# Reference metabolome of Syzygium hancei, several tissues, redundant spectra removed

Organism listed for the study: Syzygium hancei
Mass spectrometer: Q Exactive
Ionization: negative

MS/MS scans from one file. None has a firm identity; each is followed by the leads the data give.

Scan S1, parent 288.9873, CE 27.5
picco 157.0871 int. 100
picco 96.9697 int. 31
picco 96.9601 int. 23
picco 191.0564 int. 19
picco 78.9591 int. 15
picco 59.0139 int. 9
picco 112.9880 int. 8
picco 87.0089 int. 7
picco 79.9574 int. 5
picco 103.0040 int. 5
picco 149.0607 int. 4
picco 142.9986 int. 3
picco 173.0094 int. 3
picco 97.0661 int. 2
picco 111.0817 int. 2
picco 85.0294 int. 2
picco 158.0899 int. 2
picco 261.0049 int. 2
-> By mass alone: 87.0089 C3H3O3-, 59.0139 C2H3O2-. No confident formula. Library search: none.

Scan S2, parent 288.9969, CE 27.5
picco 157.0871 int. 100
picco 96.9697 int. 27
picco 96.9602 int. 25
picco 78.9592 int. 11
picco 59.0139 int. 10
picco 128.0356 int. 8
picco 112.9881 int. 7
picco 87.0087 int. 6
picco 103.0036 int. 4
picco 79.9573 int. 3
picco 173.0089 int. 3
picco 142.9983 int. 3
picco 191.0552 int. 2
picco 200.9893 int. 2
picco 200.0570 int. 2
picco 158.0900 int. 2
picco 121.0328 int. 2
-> By mass alone: 128.0356 C5H6NO3-, 87.0087 C3H3O3-, 59.0139 C2H3O2-. No confident formula. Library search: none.

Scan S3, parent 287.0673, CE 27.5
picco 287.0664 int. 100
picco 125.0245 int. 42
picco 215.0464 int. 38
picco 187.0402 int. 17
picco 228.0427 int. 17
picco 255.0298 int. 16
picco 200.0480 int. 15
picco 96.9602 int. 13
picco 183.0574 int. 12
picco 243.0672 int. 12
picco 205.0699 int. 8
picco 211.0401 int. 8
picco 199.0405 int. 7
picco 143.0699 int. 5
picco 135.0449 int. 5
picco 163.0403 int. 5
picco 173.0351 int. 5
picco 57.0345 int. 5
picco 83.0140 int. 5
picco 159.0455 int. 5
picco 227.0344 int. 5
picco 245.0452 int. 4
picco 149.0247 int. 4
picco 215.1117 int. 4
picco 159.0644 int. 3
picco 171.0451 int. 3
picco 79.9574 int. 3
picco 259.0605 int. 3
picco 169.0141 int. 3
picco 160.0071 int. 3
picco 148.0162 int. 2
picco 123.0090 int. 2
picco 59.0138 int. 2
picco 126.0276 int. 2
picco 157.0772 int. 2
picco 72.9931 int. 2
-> Tentative formulas, best first: C14H11N2O5- 0.72. The first would be C14H12N2O5 as [M-H]-. Under C14H11N2O5-: peaks explained: 245.0452 C13H9O5-, 227.0344 C13H7O4-, 215.0464 C11H7N2O3-, 211.0401 C13H7O3-, 199.0405 C12H7O3-, 187.0402 C11H7O3-, 183.0574 C11H7N2O-, 173.0351 C9H5N2O2-, 171.0451 C11H7O2-, 169.0141 C7H5O5-, 163.0403 C9H7O3-, 159.0455 C10H7O2-, 157.0772 C10H9N2-, 149.0247 C8H5O3-, 135.0449 C8H7O2-, 125.0245 C6H5O3-, 83.0140 C4H3O2-, 72.9931 C2HO3-, 59.0138 C2H3O2-, 57.0345 C3H5O-. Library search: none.

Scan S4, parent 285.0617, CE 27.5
picco 108.0218 int. 100 = C6H4O2-•
picco 285.0617 int. 65 = precursor
picco 152.0115 int. 64 = C7H4O4-•
picco 153.0194 int. 39 = C7H5O4- loss of C5H8O4
picco 109.0298 int. 24 = C6H5O2- loss of C6H8O6
-> Tentatively O=C(O)c1cc(OC2OCC(O)C(O)C2O)ccc1O or a related isomer (C12H14O8, [M-H]-). Likely class: Organooxygen compounds. (p = 0.53).
Chance of each structure for C12H14O8 [M-H]-: O=C(O)c1cc(OC2OCC(O)C(O)C2O)ccc1O: 41% | 2,3-dihydroxybenzoic acid, O=C(O)c1cccc(OC2OCC(O)C(O)C2O)c1O: 4% | other: 55%

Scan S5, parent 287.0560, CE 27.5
picco 96.9602 int. 100
picco 287.0562 int. 98 = precursor
picco 137.0245 int. 90 = C7H5O3- loss of C8H6O3
picco 125.0245 int. 80 = C6H5O3- loss of C9H6O3
picco 259.0610 int. 77 = C14H11O5- loss of CO
picco 175.0399 int. 66 = C10H7O3- loss of C5H4O3
picco 201.0559 int. 54 = C12H9O3- loss of C3H2O3
picco 109.0295 int. 42 = C6H5O2- loss of C9H6O4
picco 149.0245 int. 31 = C8H5O3- loss of C7H6O3
picco 165.0191 int. 31 = C8H5O4- loss of C7H6O2
picco 121.0295 int. 31 = C7H5O2- loss of C8H6O4
picco 159.0456 int. 27 = C10H7O2- loss of C5H4O4
picco 219.0665 int. 27
picco 173.0605 int. 26 = C11H9O2- loss of C4H2O4
picco 243.0655 int. 25
picco 161.0245 int. 24 = C9H5O3- loss of C6H6O3
picco 83.0139 int. 22 = C4H3O2-
picco 124.0169 int. 22 = C6H4O3-•
picco 217.0508 int. 21 = C12H9O4- loss of C3H2O2
picco 177.0551 int. 18
picco 203.0350 int. 17 = C11H7O4- loss of C4H4O2
picco 135.0455 int. 16 = C8H7O2- loss of C7H4O4
picco 150.0324 int. 16 = C8H6O3-•
picco 269.0450 int. 14
picco 215.0708 int. 14 = C13H11O3- loss of C2O3
picco 151.0400 int. 13 = C8H7O3- loss of C7H4O3
picco 172.0530 int. 13 = C11H8O2-•
picco 177.0194 int. 13 = C9H5O4- loss of C6H6O2
picco 183.0452 int. 12 = C12H7O2- loss of C3H4O4
picco 225.0560 int. 12 = C14H9O3- loss of CH2O3
picco 189.0556 int. 12 = C11H9O3- loss of C4H2O3
picco 145.0658 int. 12
picco 147.0453 int. 11 = C9H7O2- loss of C6H4O4
picco 245.0453 int. 11 = C13H9O5- loss of C2H2O
picco 164.0114 int. 10
picco 174.0321 int. 10 = C10H6O3-•
-> The ion is C15H11O6-. (p = 1.00)

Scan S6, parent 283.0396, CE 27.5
picco 283.0395 int. 100 = precursor
picco 142.0663 int. 82 = C10H8N- loss of CH3NO5S
picco 222.0231 int. 40 = C10H8NO3S- loss of CH3NO2
picco 79.9574 int. 36
picco 203.0828 int. 35 = C11H11N2O2- loss of SO3
picco 116.0507 int. 30 = C8H6N- loss of C3H5NO5S
picco 74.0248 int. 9 = C2H4NO2-
picco 72.0091 int. 7 = C2H2NO2-
picco 159.0926 int. 6 = C10H11N2- loss of CO5S
picco 143.0698 int. 4
picco 241.0041 int. 4
picco 238.0188 int. 3 = C10H8NO4S- loss of CH3NO
picco 96.9603 int. 2
picco 158.0610 int. 2
picco 186.0557 int. 2
-> Tentatively 2-amino-3-(1-sulfoindol-3-yl)propanoic acid, NC(Cc1cn(S(=O)(=O)O)c2ccccc12)C(=O)O (C11H12N2O5S, [M-H]-). (p = 0.67).
Chance of each structure for C11H12N2O5S [M-H]-: 2-amino-3-(1-sulfoindol-3-yl)propanoic acid, NC(Cc1cn(S(=O)(=O)O)c2ccccc12)C(=O)O: 67% | 2-amino-3-(2-sulfo-1H-indol-3-yl)propanoic acid, NC(Cc1c(S(=O)(=O)O)[nH]c2ccccc12)C(=O)O: 5% | other: 28%

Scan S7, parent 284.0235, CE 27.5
picco 284.0234 int. 100 = precursor
picco 204.0666 int. 85 = C11H10NO3- from *n1cc(CC(O)C(=O)O)c2ccccc21
picco 142.0663 int. 54 = C10H8N- loss of CH2O6S
picco 158.0612 int. 40 = C10H8NO- loss of CH2O5S
picco 222.0232 int. 21 = C10H8NO3S- loss of CH2O3
picco 186.0563 int. 16 = C11H8NO2- loss of H2O4S
picco 116.0507 int. 16 = C8H6N- loss of C3H4O6S
picco 210.0231 int. 12 = C9H8NO3S- from *Cc1cn(S(=O)(=O)O)c2ccccc12
picco 72.9931 int. 10 = C2HO3-
picco 79.9574 int. 9
picco 130.0664 int. 8 = C9H8N- loss of C2H2O6S
picco 96.9603 int. 7 = HO4S- loss of C11H9NO2
picco 128.0508 int. 7 = C9H6N- loss of C2H4O6S
picco 205.0700 int. 4
picco 238.0179 int. 3
picco 143.0697 int. 2
picco 159.0645 int. 2
-> Likely 2-hydroxy-3-(1-sulfoindol-3-yl)propanoic acid, O=C(O)C(O)Cc1cn(S(=O)(=O)O)c2ccccc12 (C11H11NO6S, [M-H]-). (p = 0.74).
Chance of each structure for C11H11NO6S [M-H]-: 2-hydroxy-3-(1-sulfoindol-3-yl)propanoic acid, O=C(O)C(O)Cc1cn(S(=O)(=O)O)c2ccccc12: 74% | other: 26%

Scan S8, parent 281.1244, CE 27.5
picco 59.0138 int. 100 = C2H3O2-
picco 96.9601 int. 20
picco 237.0405 int. 15
picco 191.0350 int. 12
picco 193.0507 int. 5 = C10H9O4- loss of CH12O4
picco 71.0138 int. 3
picco 221.1038 int. 3
picco 85.0298 int. 2
picco 219.0310 int. 2
picco 113.0248 int. 2
picco 201.1139 int. 2
-> Ion C11H21O8-, likely [M+CH3COO]- of C9H18O6; structure open. (p = 0.72).
Chance of each structure for C9H18O6 [M+CH3COO]-: 2-(hydroxymethyl)-6-propan-2-yloxyoxane-3,4,5-triol, CC(C)OC1OC(CO)C(O)C(O)C1O: 11% | 2,5-bis(hydroxymethyl)-2-propan-2-yloxyoxolane-3,4-diol, CC(C)OC1(CO)OC(CO)C(O)C1O: 4% | other: 85%

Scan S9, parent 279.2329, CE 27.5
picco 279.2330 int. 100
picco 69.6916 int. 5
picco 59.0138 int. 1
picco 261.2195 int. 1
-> The ion is C18H31O2-.

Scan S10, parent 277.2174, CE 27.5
picco 277.2172 int. 100 = precursor
picco 59.0137 int. 1 = C2H3O2-
picco 259.2075 int. 1 = C18H27O- loss of H2O
picco 275.2026 int. 1
picco 89.0033 int. 1
picco 229.2341 int. 1
picco 233.2279 int. 1 = C17H29- loss of CO2
-> Ion C18H29O2-, likely [M-H]- of C18H30O2; structure open. Likely class: Fatty Acyls. (p = 0.95)

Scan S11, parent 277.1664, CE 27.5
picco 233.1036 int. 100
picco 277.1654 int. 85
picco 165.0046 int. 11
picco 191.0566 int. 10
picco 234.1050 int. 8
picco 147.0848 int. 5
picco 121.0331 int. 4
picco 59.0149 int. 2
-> Tentative formulas, best first: C13H25O6- 0.18. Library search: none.

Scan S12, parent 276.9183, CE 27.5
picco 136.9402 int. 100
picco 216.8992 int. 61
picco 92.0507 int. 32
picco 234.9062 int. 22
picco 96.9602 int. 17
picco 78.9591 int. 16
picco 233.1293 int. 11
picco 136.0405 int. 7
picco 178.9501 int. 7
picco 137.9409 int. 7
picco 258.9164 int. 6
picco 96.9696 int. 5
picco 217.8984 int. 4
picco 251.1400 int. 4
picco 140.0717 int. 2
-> Likely inorganic or metal-containing ion. (p = 0.80)

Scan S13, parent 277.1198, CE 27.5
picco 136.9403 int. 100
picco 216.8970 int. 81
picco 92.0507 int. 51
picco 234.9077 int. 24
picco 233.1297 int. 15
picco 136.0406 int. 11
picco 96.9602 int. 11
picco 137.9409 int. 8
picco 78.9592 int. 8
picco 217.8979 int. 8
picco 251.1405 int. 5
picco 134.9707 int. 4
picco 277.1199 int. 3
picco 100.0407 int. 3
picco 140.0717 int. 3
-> Neutral losses: CO2 to 233.1297. By mass alone: 92.0507 C6H6N-. No confident formula. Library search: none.

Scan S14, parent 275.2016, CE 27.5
picco 275.2015 int. 100 = precursor
picco 231.2117 int. 7 = C17H27- loss of CO2
picco 59.0138 int. 3 = C2H3O2-
picco 177.1649 int. 2 = C13H21- loss of C5H6O2
picco 84.9015 int. 1
picco 225.1393 int. 1
-> Tentatively the lipid FA 18:4 (C18H28O2, [M-H]-). (p = 0.56)

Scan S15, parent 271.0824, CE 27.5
picco 108.0218 int. 100 = C6H4O2-•
picco 211.0249 int. 53 = C9H7O6- loss of C3H8O
picco 96.9602 int. 49
picco 169.0144 int. 25 = C7H5O5- loss of C5H10O2
picco 125.0245 int. 21 = C6H5O3- loss of C6H10O4
picco 59.0138 int. 16 = C2H3O2-
picco 85.0296 int. 15 = C4H5O2- loss of C8H10O5
picco 168.0065 int. 14 = C7H4O5-•
picco 191.0927 int. 12
picco 71.0139 int. 9 = C3H3O2-
picco 109.0302 int. 9 = C6H5O2- loss of C6H10O5
picco 192.0431 int. 7
picco 133.0296 int. 5 = C8H5O2- loss of C4H10O5
picco 101.0246 int. 5 = C4H5O3- loss of C8H10O4
picco 139.0038 int. 5
picco 161.0458 int. 4 = C6H9O5- loss of C6H6O2
picco 140.0116 int. 4
picco 113.0246 int. 4 = C5H5O3- loss of C7H10O4
picco 151.0400 int. 4
picco 87.0451 int. 4
picco 111.0091 int. 3
picco 69.0345 int. 3
picco 123.0088 int. 3
picco 79.9575 int. 3
picco 209.0488 int. 3
picco 73.0294 int. 2
picco 212.0281 int. 2
picco 95.0140 int. 2
picco 136.9883 int. 2
picco 167.0349 int. 2
picco 107.0142 int. 2
picco 123.0452 int. 2
-> Tentatively Arbutin, OCC1OC(Oc2ccc(O)cc2)C(O)C(O)C1O or a related isomer (C12H16O7, [M-H]-). (p = 0.69).
Chance of each structure for C12H16O7 [M-H]-: Arbutin, OCC1OC(Oc2ccc(O)cc2)C(O)C(O)C1O: 25% | 6-(hydroxymethyl)-3-(4-hydroxyphenoxy)oxane-2,4,5-triol, OCC1OC(O)C(Oc2ccc(O)cc2)C(O)C1O: 7% | 2,5-bis(hydroxymethyl)-2-(4-hydroxyphenoxy)oxolane-3,4-diol, OCC1OC(CO)(Oc2ccc(O)cc2)C(O)C1O: 6% | other: 62%

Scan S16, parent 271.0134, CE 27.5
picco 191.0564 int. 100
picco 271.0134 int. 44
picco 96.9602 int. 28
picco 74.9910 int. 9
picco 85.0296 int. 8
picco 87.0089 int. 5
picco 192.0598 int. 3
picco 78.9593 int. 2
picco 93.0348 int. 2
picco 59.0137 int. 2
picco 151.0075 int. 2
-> Neutral losses: SO3 to 191.0564. By mass alone: 85.0296 C4H5O2-. Tentative formulas, best first: C7H11O9S- 0.38. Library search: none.
